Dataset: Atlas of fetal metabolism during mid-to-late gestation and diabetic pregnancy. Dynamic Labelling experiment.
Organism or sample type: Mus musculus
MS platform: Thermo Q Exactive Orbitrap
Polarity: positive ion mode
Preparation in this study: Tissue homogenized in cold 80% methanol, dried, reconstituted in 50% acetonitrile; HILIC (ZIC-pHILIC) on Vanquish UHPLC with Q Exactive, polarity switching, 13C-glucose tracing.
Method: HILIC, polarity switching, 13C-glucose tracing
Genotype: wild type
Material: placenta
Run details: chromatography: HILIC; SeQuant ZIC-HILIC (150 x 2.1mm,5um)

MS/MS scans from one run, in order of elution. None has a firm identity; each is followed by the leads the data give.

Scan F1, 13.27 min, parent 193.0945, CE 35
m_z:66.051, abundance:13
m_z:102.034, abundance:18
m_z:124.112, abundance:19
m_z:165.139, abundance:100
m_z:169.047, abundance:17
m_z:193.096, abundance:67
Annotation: Ion formula C8H14N2NaO2+; adduct and structure open. This ion alone may not settle the call.

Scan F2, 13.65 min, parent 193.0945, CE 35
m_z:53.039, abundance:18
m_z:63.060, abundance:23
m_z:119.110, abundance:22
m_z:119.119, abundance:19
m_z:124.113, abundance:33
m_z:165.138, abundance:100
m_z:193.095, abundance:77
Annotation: Ion formula C8H14N2NaO2+; adduct and structure open. This ion alone may not settle the call.

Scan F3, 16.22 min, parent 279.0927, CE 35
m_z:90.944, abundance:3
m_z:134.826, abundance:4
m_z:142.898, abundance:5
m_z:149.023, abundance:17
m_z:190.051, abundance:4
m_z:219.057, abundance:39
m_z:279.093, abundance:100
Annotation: Best ion formula, uncertain: C18H16OP+. The call may need more than this one scan.
